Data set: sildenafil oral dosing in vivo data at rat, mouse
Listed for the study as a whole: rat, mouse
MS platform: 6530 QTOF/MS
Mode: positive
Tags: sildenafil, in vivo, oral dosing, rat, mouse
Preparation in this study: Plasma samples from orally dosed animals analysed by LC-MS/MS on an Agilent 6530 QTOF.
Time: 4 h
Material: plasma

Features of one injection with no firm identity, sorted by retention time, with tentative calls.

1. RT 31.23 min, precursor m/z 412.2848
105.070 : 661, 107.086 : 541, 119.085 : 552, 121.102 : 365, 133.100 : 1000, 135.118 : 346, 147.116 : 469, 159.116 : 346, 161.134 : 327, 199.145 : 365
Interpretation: Composition C26H38NO3+; not identified further.

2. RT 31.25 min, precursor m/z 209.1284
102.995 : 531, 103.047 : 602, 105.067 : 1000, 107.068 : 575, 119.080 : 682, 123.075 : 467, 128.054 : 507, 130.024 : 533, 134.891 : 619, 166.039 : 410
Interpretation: Ion formula probably C11H17N2O2+. Much of the strong signal is not assigned to this ion.

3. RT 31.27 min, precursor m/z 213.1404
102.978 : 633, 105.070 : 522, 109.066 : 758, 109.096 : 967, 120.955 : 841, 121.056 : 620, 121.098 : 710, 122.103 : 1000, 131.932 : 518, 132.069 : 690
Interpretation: Low-mass fragments fit 105.070 C8H9+. Formula: undetermined. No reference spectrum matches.

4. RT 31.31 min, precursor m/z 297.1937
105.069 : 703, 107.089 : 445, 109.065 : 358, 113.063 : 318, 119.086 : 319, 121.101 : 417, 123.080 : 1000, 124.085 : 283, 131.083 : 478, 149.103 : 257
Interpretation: Low-mass fragments fit 121.101 C9H13+, 119.086 C9H11+. Formula: undetermined. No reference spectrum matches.

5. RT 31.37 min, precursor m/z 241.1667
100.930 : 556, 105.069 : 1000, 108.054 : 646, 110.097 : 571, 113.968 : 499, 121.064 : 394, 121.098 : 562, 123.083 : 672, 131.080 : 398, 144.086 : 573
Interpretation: Low-mass fragments fit 110.097 C7H12N+. Formula: undetermined. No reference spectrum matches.

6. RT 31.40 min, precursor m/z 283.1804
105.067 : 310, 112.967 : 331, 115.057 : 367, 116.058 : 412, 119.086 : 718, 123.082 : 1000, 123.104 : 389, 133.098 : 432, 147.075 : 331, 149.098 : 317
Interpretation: Ion formula probably C18H23N2O+. Much of the strong signal is not assigned to this ion.

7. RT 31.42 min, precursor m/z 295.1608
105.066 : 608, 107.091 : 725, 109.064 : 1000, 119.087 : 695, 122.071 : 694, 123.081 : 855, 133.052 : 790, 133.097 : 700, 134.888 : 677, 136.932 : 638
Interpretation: Formula: undetermined. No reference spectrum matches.

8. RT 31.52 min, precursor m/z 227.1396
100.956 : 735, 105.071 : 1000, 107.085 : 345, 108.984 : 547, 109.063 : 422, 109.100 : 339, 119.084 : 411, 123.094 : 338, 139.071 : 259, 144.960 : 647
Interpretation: Low-mass fragments fit 105.071 C8H9+. Formula: undetermined. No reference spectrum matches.

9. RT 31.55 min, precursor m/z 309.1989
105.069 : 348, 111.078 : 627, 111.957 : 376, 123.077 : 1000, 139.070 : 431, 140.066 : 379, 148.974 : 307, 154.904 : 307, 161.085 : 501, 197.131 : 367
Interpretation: Formula: undetermined. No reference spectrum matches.

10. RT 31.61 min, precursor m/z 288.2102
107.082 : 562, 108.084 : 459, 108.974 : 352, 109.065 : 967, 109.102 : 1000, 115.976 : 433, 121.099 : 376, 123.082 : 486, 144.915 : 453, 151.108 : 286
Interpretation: Low-mass fragments fit 109.102 C8H13+. Formula: undetermined. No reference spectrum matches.

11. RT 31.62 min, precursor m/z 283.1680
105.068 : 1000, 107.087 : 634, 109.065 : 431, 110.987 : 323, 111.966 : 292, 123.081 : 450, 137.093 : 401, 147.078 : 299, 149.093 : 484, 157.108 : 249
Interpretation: Formula: undetermined. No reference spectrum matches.

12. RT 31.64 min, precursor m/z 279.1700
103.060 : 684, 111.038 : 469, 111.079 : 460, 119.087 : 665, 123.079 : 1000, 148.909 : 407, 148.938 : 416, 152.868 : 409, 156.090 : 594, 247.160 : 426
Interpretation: Low-mass fragments fit 119.087 C9H11+. Formula: undetermined. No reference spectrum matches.

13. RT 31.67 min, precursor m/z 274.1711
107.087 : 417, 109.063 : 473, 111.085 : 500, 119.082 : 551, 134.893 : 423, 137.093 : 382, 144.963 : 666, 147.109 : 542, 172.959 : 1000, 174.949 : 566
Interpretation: Formula: undetermined. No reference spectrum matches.

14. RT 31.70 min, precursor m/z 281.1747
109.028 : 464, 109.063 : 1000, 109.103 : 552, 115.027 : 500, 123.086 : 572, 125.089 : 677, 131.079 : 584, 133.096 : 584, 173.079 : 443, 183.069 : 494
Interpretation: Low-mass fragments fit 133.096 C5H13N2O2+. Formula: undetermined. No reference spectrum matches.

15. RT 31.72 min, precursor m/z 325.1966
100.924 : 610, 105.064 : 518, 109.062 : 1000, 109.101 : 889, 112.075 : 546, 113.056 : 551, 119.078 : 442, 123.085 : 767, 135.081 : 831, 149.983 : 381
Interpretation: Formula: undetermined. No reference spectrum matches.

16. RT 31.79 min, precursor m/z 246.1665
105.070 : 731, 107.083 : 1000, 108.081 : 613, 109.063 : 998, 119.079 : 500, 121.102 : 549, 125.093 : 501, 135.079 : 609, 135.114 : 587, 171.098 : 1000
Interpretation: Formula: undetermined. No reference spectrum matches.

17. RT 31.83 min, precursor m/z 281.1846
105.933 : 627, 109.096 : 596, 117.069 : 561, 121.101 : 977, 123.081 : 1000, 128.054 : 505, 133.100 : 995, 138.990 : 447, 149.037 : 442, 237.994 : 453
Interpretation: Low-mass fragments fit 121.101 C9H13+. Formula: undetermined. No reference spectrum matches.

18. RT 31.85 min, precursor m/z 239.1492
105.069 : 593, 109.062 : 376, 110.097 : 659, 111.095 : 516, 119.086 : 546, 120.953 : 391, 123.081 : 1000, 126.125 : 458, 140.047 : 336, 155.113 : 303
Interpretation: Low-mass fragments fit 119.086 C9H11+, 110.097 C7H12N+. Formula: undetermined. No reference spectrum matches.

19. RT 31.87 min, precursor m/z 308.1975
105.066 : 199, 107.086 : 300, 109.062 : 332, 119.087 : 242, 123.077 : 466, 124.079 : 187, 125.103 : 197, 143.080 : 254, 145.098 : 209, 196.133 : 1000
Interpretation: Low-mass fragments fit 107.086 C8H11+. Formula: undetermined. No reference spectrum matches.

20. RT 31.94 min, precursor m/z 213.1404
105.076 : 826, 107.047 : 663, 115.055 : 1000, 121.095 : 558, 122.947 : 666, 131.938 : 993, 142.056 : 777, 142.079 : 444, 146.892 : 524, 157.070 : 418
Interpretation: Low-mass fragments fit 115.055 C9H7+. Formula: undetermined. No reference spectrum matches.

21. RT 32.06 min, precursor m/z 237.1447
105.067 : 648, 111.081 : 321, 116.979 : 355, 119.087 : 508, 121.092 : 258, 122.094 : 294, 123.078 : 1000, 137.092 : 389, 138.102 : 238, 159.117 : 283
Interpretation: Low-mass fragments fit 119.087 C9H11+. Formula: undetermined. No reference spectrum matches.

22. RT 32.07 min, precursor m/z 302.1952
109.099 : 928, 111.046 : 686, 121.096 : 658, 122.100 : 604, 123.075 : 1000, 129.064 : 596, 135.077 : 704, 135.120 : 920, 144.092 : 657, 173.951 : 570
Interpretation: Formula: undetermined. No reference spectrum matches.

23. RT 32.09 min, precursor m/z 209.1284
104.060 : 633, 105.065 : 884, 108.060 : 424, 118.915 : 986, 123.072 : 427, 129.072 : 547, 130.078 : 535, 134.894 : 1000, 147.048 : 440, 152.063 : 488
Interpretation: Ion formula probably C11H17N2O2+. Much of the strong signal is not assigned to this ion.

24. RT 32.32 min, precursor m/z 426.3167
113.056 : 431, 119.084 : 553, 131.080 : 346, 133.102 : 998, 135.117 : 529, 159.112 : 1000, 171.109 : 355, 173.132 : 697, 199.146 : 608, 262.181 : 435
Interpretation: Low-mass fragments fit 173.132 C13H17+, 135.117 C10H15+, 133.102 C10H13+. Formula: undetermined. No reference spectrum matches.

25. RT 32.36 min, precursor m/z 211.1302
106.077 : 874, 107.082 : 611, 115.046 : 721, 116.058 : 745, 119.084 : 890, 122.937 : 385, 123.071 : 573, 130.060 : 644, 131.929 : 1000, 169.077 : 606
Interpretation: Formula: undetermined. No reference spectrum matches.

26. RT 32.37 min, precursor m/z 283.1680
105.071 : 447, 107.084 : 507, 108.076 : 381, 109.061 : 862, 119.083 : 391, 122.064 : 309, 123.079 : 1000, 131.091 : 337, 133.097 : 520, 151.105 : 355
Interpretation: Low-mass fragments fit 133.097 C5H13N2O2+, 105.071 C8H9+. Formula: undetermined. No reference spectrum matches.

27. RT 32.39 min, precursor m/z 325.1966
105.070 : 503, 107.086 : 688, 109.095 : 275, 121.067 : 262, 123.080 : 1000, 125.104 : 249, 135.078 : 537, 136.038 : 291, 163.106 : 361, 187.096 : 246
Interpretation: Low-mass fragments fit 107.086 C8H11+, 105.070 C8H9+. Formula: undetermined. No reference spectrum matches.

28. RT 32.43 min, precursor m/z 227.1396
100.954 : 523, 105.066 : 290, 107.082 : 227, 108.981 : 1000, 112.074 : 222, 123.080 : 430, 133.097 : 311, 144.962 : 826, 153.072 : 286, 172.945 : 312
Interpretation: Formula: undetermined. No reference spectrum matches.

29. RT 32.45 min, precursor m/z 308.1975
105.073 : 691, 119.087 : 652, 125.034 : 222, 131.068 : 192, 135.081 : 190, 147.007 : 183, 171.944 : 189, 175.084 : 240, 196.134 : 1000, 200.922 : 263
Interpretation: Low-mass fragments fit 135.081 C9H11O+. Formula: undetermined. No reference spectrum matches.

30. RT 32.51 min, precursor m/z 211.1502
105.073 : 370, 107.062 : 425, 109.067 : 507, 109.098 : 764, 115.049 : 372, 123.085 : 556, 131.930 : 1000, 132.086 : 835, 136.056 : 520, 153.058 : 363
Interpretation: Formula: undetermined. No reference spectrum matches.

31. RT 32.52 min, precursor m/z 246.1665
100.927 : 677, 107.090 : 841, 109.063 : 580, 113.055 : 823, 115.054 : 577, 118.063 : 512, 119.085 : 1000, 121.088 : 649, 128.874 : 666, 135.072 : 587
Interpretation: Formula: undetermined. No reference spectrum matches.

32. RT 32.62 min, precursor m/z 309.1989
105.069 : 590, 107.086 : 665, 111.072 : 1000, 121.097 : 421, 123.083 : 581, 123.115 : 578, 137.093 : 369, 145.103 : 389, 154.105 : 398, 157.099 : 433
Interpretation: Low-mass fragments fit 107.086 C8H11+. Formula: undetermined. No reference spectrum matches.

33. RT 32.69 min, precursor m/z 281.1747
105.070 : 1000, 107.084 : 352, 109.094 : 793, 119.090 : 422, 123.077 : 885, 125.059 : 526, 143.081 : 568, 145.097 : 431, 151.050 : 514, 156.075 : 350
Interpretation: Composition C16H25O4+; not identified further. Much of the strong signal is not assigned to this ion.

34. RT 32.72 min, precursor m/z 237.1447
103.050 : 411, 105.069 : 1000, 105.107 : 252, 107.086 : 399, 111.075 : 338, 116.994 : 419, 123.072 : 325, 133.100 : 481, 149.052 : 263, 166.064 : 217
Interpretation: Low-mass fragments fit 103.050 C3H7N2O2+. Formula: undetermined. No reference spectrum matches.
